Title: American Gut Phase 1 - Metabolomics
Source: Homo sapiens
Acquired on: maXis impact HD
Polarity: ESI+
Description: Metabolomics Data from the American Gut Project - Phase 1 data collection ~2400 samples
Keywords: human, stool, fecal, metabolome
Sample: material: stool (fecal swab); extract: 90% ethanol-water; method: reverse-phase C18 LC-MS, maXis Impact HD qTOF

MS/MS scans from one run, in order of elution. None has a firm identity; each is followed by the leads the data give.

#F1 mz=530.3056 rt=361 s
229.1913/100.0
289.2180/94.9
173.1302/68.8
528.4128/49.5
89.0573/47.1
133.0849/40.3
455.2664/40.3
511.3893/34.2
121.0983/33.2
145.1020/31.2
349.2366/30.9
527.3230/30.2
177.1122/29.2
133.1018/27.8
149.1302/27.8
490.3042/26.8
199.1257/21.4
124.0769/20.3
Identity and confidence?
Fragments with one fitting formula: 133.1018 C10H13+.

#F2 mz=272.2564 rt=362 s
230.2461/100.0 C14H32NO+
272.2561/67.1 C16H34NO2+ precursor
212.2383/17.8
231.2485/15.6
149.1307/9.2
217.1909/8.9
95.0855/8.6 C7H11+
110.0684/8.4
163.1092/7.8
207.2021/7.8
137.1324/7.5 C10H17+
212.1973/7.0
252.0527/7.0
79.0515/6.4
210.1964/6.4
107.0805/6.1
254.2427/6.1
82.0636/5.6
Identity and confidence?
The ion is C16H34NO2+. This scan alone may not settle the call.
Candidates for C16H33NO2 [M+H]+, with the chance of each: N-dodecyl-N-(2-hydroxyethyl)acetamide, CCCCCCCCCCCCN(CCO)C(C)=O (12%); not listed (88%)

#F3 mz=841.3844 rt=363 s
841.3843/100.0 C39H62NaO18+ precursor
839.4078/36.4
781.3609/23.1 C37H58NaO16+
279.2094/16.4
782.3620/16.1
721.3414/10.2
661.3206/9.8 C33H50NaO12+
541.2725/9.2
722.3400/7.2
783.3852/6.5
839.5062/6.5
779.3812/6.3 C38H60NaO15+
280.2141/6.3
339.2274/6.3 C21H32NaO2+
340.2319/6.3
185.1297/6.1
183.1121/6.0
181.0995/6.0
What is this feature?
Ion formula probably C39H62NaO18+. This ion alone may not settle the call.

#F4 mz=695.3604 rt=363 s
695.3625/100.0 C34H56NaO13+ precursor
637.3191/24.6
635.3368/20.4 C32H52NaO11+
575.3130/17.3
255.2069/15.0
89.0571/14.3
693.4434/14.2
577.2913/13.1
692.3923/12.8
171.1138/12.5
615.3453/12.1 C33H52NaO9+
173.1298/11.6
457.2543/10.5 C25H38NaO6+
199.1463/9.8
693.3517/9.6
517.2739/9.3 C27H42NaO8+
375.2535/9.1 C23H35O4+
455.2741/8.6 C26H40NaO5+
Identity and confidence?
Ion formula probably C34H56NaO13+. This scan alone may not settle the call.

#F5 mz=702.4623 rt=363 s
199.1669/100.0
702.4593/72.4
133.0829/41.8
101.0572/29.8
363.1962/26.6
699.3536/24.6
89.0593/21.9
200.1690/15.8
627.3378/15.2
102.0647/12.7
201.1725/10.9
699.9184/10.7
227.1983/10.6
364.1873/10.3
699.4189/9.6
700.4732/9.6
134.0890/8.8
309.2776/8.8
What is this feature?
Ion formula probably C33H68NO14+. This scan alone may not settle the call. Much of the strong signal is not assigned to this ion.

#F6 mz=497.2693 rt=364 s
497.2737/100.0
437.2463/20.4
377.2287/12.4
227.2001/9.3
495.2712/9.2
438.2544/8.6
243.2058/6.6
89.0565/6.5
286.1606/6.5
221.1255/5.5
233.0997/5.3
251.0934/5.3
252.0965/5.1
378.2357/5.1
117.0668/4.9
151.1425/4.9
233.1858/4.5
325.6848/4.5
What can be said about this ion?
Neutral losses: C2H4O2 to 437.2463.

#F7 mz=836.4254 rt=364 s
279.2085/100.0 C21H27+
339.2300/69.2 C23H31O2+
781.3615/44.9
759.3743/27.8 C37H59O16+
760.3818/25.0 C37H60O16+•
197.1327/22.2 C15H17+
280.2099/21.8
836.4326/21.4 C39H66NO18+ precursor
183.1147/21.1
834.4788/20.2
834.5399/19.3
221.1374/18.6 C10H21O5+
161.1338/16.9
834.0405/16.4
601.2986/16.0
117.0890/15.9
779.3828/14.8
459.2662/14.6 C34H35O+
Best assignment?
Ion formula probably C39H66NO18+. This scan alone may not settle the call.

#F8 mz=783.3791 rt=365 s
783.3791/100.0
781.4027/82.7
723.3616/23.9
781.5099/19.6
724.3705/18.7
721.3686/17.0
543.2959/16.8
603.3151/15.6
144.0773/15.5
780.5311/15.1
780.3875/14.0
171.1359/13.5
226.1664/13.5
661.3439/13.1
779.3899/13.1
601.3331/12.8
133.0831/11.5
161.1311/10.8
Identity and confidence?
Neutral losses: C6H12O6 to 603.3151.

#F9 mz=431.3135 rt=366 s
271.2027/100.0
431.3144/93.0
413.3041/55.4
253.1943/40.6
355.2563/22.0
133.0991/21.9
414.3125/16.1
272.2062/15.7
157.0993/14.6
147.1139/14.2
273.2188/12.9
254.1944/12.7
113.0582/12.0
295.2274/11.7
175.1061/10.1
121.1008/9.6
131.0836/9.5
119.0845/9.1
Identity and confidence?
The ion is C27H43O4+. This scan alone may not settle the call.

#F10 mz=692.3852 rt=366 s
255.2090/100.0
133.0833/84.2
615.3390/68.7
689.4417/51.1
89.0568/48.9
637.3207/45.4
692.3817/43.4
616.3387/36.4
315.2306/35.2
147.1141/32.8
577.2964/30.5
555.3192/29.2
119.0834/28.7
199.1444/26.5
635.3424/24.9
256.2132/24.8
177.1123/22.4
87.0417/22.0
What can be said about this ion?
Ion formula probably C33H58NO14+. This scan alone may not settle the call.

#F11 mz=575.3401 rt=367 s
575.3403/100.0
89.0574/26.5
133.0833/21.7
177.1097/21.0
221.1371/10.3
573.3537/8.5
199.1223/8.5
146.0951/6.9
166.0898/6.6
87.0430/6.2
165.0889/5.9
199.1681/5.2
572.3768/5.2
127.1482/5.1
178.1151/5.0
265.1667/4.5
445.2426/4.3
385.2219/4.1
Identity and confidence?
Fragments with one fitting formula: 127.1482 C9H19+, 87.0430 C4H7O2+.

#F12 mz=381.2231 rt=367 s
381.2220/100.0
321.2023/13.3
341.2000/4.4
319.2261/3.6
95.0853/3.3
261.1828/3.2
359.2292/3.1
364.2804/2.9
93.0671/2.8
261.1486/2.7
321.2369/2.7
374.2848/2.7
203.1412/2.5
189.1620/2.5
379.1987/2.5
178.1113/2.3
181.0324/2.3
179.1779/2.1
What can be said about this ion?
Ion formula probably C19H34NaO6+. This scan alone may not settle the call.

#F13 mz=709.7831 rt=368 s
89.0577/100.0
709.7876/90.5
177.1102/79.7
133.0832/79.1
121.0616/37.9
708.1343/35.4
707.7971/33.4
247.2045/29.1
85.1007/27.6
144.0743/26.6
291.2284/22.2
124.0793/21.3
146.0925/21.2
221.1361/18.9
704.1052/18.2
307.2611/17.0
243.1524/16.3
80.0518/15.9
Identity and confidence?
Fragments with one fitting formula: 85.1007 C6H13+.

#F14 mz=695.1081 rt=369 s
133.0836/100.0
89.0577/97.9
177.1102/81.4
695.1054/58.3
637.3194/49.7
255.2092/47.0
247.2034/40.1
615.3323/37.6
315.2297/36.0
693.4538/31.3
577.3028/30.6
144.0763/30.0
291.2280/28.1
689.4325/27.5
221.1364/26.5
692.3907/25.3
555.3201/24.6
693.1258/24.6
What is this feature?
Fragments with one fitting formula: 144.0763 C5H10N3O2+.

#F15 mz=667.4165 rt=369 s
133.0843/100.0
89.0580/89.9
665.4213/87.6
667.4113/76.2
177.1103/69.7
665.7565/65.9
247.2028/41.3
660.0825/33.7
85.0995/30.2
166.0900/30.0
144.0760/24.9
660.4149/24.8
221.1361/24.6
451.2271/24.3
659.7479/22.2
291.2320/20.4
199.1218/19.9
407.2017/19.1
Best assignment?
Fragments with one fitting formula: 144.0760 C5H10N3O2+.
